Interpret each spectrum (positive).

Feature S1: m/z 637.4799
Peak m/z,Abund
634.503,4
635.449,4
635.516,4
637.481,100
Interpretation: Tentative composition C39H66NaO5+. This scan alone may not settle the call. Observed at 665 s.

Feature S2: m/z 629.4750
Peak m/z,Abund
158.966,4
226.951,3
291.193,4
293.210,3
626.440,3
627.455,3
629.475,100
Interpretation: Tentative composition C37H66NaO6+. This scan alone may not settle the call. Observed at 639 s.

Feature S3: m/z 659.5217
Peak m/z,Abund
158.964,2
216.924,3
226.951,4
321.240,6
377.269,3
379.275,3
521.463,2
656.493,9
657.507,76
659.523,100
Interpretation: Ion formula C39H72NaO6+; adduct and structure open. Observed at 652 s.

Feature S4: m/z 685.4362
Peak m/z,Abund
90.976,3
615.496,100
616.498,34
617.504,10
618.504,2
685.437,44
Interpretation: Tentative composition C42H63NaO4P+. Another ion of the same compound would help confirm this. Some main peaks are unassigned, so the spectrum may be mixed. Observed at 710 s.

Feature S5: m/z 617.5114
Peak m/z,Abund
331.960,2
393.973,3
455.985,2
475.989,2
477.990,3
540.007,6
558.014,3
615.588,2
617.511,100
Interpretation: Reads as inorganic or metal-containing ion. This scan alone may not settle the call. Confidence 0.78. Observed at 751 s.

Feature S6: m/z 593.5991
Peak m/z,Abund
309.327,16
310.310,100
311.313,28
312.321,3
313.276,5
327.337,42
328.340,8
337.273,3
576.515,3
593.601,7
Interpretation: [M+H]+ of C38H76N2O2; probably CCCCCCCCCCCCCCCCCC(=O)NCCNC(=O)CCCCCCCCCCCCCCCCC or a near isomer. Class: Fatty Acyls. Confidence 0.75. Observed at 714 s.
Candidates for C38H76N2O2 [M+H]+, with the chance of each: 0.75 CCCCCCCCCCCCCCCCCC(=O)NCCNC(=O)CCCCCCCCCCCCCCCCC; 0.25 none of these

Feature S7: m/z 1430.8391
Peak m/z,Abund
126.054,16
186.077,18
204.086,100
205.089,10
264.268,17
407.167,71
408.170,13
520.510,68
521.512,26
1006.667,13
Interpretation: [M+H]+ of C68H123N3O28; a weak lead is i-Forssman d18:1/16:0, CCCCCCCCCCCCCC=CC(O)C(COC1OC(CO)C(OC2OC(CO)C(O)C(OC3OC(CO)C(O)C(OC4OC(CO)C(O)C(OC5OC(CO)C(O)C(O)C5NC(C)=O)C4NC(C)=O)C3O)C2O)C(O)C1O)NC(=O)CCCCCCCCCCCCCCC or something close to it. Class: Sphingolipids. Confidence 0.53. Observed at 557 s.
Candidates for C68H123N3O28 [M+H]+, with the chance of each: 0.19 Forssman d18:1/16:0, CCCCCCCCCCCCCC=CC(O)C(COC1OC(CO)C(OC2OC(CO)C(OC3OC(CO)C(O)C(OC4OC(CO)C(O)C(OC5OC(CO)C(O)C(O)C5NC(C)=O)C4NC(C)=O)C3O)C(O)C2O)C(O)C1O)NC(=O)CCCCCCCCCCCCCCC; 0.17 i-Forssman d18:1/16:0, CCCCCCCCCCCCCC=CC(O)C(COC1OC(CO)C(OC2OC(CO)C(O)C(OC3OC(CO)C(O)C(OC4OC(CO)C(O)C(OC5OC(CO)C(O)C(O)C5NC(C)=O)C4NC(C)=O)C3O)C2O)C(O)C1O)NC(=O)CCCCCCCCCCCCCCC; 0.04 CCCCCCCCCCCCCC=CC(O)C(COC1OC(CO)C(OC2OC(CO)C(OC3OC(CO)C(O)C(OC4OC(COC5OC(CO)C(O)C(O)C5NC(C)=O)C(O)C(O)C4NC(C)=O)C3O)C(O)C2O)C(O)C1O)NC(=O)CCCCCCCCCCCCCCC; 0.60 none of these

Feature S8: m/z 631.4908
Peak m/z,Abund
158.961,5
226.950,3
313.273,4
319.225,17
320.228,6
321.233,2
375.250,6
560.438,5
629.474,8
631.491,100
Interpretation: Likely formula C37H68O6 ([M+Na]+, ion C37H68NaO6+). Class: Glycerolipids. Confidence 0.95. Observed at 657 s.

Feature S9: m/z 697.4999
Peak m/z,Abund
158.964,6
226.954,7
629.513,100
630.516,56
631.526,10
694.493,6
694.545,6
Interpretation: Reads as inorganic or metal-containing ion. This scan alone may not settle the call. Confidence 0.78. Observed at 732 s.

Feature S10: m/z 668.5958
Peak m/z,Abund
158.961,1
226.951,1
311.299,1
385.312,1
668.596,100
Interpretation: Ion formula C42H79NNaO3+; adduct and structure open. Another ion of the same compound would help confirm this. Observed at 781 s.

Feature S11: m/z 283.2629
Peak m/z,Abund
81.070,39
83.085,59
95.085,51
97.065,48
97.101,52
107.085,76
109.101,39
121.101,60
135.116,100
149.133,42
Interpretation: Likely formula C18H34O2 ([M+H]+, ion C18H35O2+). Confidence 0.85. Observed at 540 s.

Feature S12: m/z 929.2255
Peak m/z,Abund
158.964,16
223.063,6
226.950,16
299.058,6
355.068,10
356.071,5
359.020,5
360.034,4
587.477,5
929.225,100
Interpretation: Reads as siloxane background ion. This scan alone may not settle the call. Confidence 0.93. Observed at 682 s.

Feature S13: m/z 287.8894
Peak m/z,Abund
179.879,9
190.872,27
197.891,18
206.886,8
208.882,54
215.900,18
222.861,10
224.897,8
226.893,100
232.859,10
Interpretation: Reads as inorganic or metal-containing ion. Confidence 0.80. Observed at 798 s.

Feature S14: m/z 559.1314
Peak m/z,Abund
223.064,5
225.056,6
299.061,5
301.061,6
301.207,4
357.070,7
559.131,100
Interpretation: Reads as siloxane background ion. This scan alone may not settle the call. Confidence 0.93. Observed at 536 s.

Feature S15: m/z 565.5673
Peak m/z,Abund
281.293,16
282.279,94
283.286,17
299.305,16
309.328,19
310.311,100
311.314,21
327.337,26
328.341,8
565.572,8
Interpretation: [M+H]+ of C36H72N2O2; probably N-[2-(hexadecanoylamino)ethyl]octadecanamide, CCCCCCCCCCCCCCCCCC(=O)NCCNC(=O)CCCCCCCCCCCCCCC or a near isomer. Class: Fatty Acyls. Confidence 0.73. Observed at 786 s.
Candidates for C36H72N2O2 [M+H]+, with the chance of each: 0.73 N-[2-(hexadecanoylamino)ethyl]octadecanamide, CCCCCCCCCCCCCCCCCC(=O)NCCNC(=O)CCCCCCCCCCCCCCC; 0.27 none of these

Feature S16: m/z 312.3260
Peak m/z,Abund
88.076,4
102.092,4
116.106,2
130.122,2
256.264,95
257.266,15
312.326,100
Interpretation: Mass differences fit C4H8 to 256.264. Likely formula C20H41NO ([M+H]+, ion C20H42NO+). Confidence 0.98. Observed at 555 s.
Candidates for C20H41NO [M+H]+, with the chance of each: 0.09 Palmitamide, N-isobutyl-, CCCCCCCCCCCCCCCC(=O)NCC(C)C; 0.08 N-butylhexadecanamide, CCCCCCCCCCCCCCCC(=O)NCCCC; 0.83 none of these

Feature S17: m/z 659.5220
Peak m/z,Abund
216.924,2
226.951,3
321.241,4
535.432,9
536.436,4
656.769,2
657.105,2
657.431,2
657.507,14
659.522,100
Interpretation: Ion formula C39H72NaO6+; adduct and structure open. This scan alone may not settle the call. Observed at 675 s.

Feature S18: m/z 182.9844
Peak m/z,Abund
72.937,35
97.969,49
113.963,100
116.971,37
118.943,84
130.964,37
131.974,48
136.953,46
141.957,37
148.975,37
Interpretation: Reads as inorganic or metal-containing ion. Confidence 0.80. Observed at 804 s.

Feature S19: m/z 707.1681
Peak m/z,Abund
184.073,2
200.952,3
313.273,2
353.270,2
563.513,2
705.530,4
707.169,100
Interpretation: Reads as siloxane background ion. This scan alone may not settle the call. Confidence 0.93. Observed at 599 s.

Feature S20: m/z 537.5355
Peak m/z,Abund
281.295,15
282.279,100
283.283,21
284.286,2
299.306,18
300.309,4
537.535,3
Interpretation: [M+H]+ of C34H68N2O2; a weak lead is N-[2-(hexadecanoylamino)ethyl]hexadecanamide, CCCCCCCCCCCCCCCC(=O)NCCNC(=O)CCCCCCCCCCCCCCC or something close to it. Confidence 0.68. Observed at 717 s.
Candidates for C34H68N2O2 [M+H]+, with the chance of each: 0.68 N-[2-(hexadecanoylamino)ethyl]hexadecanamide, CCCCCCCCCCCCCCCC(=O)NCCNC(=O)CCCCCCCCCCCCCCC; 0.32 none of these

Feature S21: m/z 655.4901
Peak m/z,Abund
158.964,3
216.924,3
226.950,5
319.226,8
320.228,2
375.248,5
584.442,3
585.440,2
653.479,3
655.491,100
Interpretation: Tentative composition C39H68NaO6+. This scan alone may not settle the call. Observed at 642 s.

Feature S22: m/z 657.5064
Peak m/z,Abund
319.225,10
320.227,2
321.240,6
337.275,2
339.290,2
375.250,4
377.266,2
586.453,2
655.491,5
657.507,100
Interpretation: Likely formula C39H70O6 ([M+Na]+, ion C39H70NaO6+). Confidence 0.97. Observed at 658 s.

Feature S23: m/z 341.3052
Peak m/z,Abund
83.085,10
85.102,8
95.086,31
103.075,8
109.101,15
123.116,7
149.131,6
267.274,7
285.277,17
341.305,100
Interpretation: Tentatively the lipid MG 18:0 (C21H42O4, [M+H-H2O]+). The call may need more than this one scan. Confidence 0.52. Observed at 545 s.

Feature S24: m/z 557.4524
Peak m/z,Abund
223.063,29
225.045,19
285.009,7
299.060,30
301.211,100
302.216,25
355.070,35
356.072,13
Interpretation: Tentative composition C31H61N2O6+. This scan alone may not settle the call. Observed at 534 s.

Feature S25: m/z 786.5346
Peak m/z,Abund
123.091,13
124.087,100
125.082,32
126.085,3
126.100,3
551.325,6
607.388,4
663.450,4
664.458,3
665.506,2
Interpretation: By mass alone: 125.082 C5H9N4+, 124.087 C6H10N3+, 123.091 C7H11N2+. Observed at 704 s.

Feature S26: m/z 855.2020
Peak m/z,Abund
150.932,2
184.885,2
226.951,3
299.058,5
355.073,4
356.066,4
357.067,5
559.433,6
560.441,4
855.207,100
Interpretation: Reads as siloxane background ion. This scan alone may not settle the call. Confidence 0.93. Observed at 654 s.

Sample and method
Source given for the study: food metagenome
Acquired on: maXis
Method: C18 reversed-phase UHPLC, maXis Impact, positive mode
Extract: ethanol
Material: turkey
Study: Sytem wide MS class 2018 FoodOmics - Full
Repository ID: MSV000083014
